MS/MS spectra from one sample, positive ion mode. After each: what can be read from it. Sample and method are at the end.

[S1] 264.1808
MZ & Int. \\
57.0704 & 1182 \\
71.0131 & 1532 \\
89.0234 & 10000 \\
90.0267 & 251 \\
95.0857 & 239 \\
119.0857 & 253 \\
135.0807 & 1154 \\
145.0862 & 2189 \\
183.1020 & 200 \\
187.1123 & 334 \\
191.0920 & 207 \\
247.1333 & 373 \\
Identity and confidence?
[M+NH4]+ of C12H22O5, probably dibutyl (s)-malate, CCCCOC(=O)CC(O)C(=O)OCCCC. Confidence 0.71. RT 270 s.
Ranked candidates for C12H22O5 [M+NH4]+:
dibutyl (s)-malate, CCCCOC(=O)CC(O)C(=O)OCCCC (0.71)
other (0.29)

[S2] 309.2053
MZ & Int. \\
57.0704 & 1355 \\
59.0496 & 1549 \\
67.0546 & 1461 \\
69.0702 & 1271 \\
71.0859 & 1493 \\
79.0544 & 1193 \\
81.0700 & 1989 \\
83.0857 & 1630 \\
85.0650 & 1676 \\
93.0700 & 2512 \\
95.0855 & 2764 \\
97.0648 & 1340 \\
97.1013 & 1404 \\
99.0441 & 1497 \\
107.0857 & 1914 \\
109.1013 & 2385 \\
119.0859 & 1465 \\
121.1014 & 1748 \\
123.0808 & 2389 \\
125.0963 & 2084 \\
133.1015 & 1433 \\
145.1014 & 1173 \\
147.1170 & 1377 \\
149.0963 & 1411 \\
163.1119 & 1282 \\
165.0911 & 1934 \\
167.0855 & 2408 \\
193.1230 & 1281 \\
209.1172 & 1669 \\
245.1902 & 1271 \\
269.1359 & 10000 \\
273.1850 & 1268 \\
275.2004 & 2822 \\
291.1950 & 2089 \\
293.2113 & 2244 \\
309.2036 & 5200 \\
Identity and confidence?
Neutral losses: H2O to 291.1950, 2 H2O to 273.1850, CH2O2 + H2O to 245.1902. Low-mass fragments fit 123.0808 C8H11O+, 95.0855 C7H11+, 93.0700 C7H9+. No confident formula. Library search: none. RT 271 s.

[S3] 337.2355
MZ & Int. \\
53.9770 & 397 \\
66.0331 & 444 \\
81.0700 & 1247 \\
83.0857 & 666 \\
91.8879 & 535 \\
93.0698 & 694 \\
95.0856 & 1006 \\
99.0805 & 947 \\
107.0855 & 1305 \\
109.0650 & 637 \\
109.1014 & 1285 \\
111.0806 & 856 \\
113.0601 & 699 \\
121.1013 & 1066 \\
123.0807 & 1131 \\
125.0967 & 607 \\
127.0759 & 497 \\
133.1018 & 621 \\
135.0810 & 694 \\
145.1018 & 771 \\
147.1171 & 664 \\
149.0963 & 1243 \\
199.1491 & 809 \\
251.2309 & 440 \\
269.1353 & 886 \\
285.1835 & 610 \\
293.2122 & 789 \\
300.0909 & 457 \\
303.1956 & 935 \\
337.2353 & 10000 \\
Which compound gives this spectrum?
Tentative composition C18H34NaO4+. A better scan would help confirm this. Confidence 0.71. RT 272 s.

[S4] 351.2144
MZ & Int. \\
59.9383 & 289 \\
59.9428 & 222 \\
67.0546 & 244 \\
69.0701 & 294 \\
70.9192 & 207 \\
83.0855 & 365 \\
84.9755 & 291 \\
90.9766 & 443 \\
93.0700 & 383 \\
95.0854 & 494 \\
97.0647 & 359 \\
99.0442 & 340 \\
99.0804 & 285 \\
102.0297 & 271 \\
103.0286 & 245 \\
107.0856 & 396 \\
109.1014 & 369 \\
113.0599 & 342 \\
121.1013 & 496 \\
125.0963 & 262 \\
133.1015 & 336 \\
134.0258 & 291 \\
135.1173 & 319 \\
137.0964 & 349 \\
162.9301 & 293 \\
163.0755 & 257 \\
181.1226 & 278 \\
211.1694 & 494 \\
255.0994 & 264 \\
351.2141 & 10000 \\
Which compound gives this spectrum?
Ion C18H32NaO5+, likely [M+Na]+ of C18H32O5; structure open. A better scan would help confirm this. Confidence 0.75. RT 272 s.

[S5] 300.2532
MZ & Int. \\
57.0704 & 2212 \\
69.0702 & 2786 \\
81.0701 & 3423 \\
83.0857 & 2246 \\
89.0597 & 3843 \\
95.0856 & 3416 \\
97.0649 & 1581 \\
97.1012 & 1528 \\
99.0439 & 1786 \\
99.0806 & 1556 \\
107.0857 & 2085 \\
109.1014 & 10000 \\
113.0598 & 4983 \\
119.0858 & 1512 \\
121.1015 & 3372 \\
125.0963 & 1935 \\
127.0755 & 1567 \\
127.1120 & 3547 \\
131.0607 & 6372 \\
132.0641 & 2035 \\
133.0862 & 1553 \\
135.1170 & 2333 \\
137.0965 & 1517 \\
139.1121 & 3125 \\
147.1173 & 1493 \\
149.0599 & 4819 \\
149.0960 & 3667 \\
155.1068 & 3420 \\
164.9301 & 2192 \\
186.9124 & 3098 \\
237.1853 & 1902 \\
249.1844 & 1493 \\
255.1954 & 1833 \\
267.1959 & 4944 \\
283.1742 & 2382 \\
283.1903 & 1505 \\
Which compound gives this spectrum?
Neutral losses: C2H7N to 255.1954. Tentative composition C17H34NO3+. Confidence 0.81. RT 272 s.

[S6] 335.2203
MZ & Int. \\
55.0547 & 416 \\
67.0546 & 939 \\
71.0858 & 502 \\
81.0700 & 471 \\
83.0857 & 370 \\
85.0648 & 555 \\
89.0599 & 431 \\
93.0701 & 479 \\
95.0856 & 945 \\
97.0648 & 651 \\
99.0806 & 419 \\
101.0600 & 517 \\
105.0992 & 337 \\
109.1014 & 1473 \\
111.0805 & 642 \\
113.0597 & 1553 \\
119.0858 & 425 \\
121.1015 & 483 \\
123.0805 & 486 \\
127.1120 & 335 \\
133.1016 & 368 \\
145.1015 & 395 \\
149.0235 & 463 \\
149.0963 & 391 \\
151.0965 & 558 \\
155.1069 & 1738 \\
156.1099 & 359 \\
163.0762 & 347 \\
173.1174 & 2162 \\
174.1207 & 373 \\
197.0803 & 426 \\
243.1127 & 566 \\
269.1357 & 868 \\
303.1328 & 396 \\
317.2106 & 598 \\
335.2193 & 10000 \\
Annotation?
Neutral losses: H2O to 317.2106. Main product ions: 173.1174 C9H17O3+, 155.1069 C9H15O2+. Ion C18H32NaO4+, likely [M+Na]+ of C18H32O4; structure open. Confidence 0.71. RT 273 s.

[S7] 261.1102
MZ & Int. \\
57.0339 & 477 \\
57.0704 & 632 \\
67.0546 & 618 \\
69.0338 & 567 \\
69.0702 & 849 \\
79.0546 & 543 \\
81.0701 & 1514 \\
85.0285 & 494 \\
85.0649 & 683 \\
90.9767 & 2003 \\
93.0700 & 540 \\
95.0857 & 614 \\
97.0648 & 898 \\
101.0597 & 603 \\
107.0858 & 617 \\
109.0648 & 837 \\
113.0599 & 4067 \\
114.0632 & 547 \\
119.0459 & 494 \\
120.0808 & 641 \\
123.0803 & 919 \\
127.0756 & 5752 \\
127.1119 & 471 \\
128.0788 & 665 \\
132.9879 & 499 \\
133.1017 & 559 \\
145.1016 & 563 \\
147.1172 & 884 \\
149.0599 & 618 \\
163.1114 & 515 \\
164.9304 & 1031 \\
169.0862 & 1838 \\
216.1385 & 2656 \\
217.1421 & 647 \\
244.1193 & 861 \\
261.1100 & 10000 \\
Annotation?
Low-mass fragments fit 127.0756 C7H11O2+, 113.0599 C6H9O2+, 81.0701 C6H9+. No confident formula. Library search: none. RT 274 s.

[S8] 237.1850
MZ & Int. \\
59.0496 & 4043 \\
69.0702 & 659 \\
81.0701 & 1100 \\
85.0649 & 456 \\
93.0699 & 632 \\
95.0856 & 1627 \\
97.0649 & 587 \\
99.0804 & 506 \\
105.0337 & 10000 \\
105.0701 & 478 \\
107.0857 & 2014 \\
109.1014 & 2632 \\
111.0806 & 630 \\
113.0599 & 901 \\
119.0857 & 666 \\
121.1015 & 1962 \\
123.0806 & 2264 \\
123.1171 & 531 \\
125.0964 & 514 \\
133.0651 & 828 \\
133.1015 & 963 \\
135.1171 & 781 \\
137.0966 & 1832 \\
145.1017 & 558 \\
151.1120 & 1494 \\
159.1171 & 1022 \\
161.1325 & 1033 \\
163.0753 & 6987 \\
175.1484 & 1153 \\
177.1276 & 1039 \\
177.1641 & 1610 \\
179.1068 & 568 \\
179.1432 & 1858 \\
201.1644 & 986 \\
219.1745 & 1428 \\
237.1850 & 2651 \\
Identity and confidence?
Neutral losses: H2O to 219.1745, C2H4O2 to 177.1641. Ion C15H25O2+, likely [M+H]+ of C15H24O2; structure open. Confidence 0.80. RT 274 s.

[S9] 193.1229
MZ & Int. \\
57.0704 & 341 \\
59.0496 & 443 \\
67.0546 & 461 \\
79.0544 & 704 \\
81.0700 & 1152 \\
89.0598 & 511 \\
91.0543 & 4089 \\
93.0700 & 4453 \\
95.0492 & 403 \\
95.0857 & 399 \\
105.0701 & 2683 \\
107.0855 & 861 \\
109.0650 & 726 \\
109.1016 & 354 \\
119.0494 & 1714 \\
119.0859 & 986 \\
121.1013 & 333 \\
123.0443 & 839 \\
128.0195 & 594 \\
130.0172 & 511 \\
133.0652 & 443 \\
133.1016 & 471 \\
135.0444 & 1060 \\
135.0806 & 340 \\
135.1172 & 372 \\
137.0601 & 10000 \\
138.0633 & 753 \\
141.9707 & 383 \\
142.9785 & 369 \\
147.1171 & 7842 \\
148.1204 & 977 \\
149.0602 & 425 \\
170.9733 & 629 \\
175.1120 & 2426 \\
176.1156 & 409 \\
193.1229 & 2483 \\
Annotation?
Neutral losses: H2O to 175.1120, CH2O2 to 147.1171, C4H8 to 137.0601. Tentatively Senkyunolide A, CCCCC1OC(=O)C2=C1CCC=C2 (C12H16O2, [M+H]+). Confidence 0.58. RT 275 s.
Ranked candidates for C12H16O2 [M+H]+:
Senkyunolide A, CCCCC1OC(=O)C2=C1CCC=C2 (0.58)
other (0.42)

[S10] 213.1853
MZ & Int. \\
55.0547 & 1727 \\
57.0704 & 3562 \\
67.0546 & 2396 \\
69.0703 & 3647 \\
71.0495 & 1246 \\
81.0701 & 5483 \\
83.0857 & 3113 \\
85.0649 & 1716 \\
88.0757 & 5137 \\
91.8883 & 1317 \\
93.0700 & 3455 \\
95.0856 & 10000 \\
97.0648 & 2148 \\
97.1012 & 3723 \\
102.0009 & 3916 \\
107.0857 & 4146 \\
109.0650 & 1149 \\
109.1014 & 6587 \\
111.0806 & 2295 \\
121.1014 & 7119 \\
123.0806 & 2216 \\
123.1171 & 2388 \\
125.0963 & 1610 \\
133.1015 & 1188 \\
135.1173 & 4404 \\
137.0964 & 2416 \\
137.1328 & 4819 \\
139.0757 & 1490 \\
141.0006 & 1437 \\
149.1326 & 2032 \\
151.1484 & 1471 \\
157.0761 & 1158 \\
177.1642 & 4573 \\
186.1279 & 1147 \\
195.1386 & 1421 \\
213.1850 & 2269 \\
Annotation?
Neutral losses: 2 H2O to 177.1642. Ion C13H25O2+, likely [M+H]+ of C13H24O2; structure open. Confidence 0.87. RT 275 s.

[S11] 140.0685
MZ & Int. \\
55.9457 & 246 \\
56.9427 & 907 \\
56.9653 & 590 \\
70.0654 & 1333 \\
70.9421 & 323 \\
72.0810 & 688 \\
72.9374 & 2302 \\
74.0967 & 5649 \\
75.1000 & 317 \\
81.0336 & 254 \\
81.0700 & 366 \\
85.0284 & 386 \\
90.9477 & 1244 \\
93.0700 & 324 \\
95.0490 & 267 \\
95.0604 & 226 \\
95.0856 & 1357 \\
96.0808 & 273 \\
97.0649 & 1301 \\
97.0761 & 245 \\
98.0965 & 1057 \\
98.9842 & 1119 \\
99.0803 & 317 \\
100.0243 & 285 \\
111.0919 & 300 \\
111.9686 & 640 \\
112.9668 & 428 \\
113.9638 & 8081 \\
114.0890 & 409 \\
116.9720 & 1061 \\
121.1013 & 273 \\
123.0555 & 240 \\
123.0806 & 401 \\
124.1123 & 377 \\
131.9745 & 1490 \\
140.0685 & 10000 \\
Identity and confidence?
Low-mass fragments fit 72.0810 C4H10N+, 70.0654 C4H8N+. Commonly read as 70.0654 (proline immonium), though other structures fit. No confident formula. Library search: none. RT 276 s.

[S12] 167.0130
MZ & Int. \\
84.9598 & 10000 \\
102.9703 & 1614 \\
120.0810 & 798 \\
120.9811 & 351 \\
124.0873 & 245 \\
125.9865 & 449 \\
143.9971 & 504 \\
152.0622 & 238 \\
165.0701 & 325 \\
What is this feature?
Reads as calcium adduct ion (CaC5H7N2O2+). Confidence 0.86. RT 276 s.

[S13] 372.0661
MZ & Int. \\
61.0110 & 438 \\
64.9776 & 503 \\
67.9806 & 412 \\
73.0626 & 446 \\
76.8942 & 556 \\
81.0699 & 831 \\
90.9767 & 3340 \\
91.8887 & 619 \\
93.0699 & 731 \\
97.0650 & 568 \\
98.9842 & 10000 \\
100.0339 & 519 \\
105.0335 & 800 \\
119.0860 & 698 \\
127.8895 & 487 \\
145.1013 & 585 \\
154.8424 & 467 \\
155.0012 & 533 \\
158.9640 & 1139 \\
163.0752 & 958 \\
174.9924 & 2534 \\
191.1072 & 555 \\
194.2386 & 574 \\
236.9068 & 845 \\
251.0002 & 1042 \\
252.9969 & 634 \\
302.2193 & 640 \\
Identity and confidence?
Likely inorganic or metal-containing ion. Confidence 0.80. RT 277 s.

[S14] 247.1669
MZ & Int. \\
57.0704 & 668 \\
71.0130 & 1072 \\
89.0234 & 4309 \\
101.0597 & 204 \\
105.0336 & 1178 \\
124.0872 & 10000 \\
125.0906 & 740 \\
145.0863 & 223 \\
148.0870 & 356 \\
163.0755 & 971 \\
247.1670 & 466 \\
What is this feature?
The ion is C14H24NaO2+. Another ion of the same compound would help confirm this. RT 277 s.

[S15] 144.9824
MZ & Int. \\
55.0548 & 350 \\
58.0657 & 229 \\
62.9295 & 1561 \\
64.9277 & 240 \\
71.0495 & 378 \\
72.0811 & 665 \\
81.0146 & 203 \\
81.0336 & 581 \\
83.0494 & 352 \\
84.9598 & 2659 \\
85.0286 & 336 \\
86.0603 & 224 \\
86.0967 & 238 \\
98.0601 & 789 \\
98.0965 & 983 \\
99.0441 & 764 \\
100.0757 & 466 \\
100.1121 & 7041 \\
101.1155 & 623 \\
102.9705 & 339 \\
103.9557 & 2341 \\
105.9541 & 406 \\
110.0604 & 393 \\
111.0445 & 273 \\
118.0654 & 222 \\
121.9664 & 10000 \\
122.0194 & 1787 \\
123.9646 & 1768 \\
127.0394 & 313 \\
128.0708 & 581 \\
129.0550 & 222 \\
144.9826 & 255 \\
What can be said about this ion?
Likely inorganic or metal-containing ion. A better scan would help confirm this. Confidence 0.78. RT 277 s.

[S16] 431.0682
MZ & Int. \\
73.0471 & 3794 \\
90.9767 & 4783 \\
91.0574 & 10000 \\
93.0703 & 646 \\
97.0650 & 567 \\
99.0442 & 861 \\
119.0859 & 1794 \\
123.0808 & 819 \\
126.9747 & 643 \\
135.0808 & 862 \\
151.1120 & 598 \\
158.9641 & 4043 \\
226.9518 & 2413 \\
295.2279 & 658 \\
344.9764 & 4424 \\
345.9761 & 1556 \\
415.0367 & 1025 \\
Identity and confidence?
Low-mass fragments fit 135.0808 C9H11O+, 119.0859 C9H11+, 99.0442 C5H7O2+. No confident formula. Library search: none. RT 278 s.

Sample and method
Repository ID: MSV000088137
